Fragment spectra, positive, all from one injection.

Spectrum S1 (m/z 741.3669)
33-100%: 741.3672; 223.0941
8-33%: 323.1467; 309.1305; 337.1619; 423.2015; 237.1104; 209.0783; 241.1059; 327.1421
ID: Candidate ion formulas, none certain: C35H58NaO15+, score 0.10. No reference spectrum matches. Retention 5.8 min.

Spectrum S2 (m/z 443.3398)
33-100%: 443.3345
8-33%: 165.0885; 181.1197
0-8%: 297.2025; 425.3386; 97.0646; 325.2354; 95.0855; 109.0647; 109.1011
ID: Small ions: 109.1011 C8H13+, 109.0647 C7H9O+, 95.0855 C7H11+. Formula: undetermined. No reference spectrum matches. Retention 6.0 min.

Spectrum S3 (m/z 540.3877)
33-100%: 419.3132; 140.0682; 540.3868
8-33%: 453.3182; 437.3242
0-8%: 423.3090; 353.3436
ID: Candidate ion formulas, none certain: C28H55NNaO7+, score 0.38. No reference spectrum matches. Retention 6.0 min.

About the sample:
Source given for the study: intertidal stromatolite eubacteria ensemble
Mass spectrometer: Q Exactive
Preparation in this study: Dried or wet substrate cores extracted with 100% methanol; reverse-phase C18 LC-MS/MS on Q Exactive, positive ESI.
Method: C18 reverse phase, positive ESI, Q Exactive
Extract: methanol (100%)
Core depth: top
Material: stromatolite substrate core
Title: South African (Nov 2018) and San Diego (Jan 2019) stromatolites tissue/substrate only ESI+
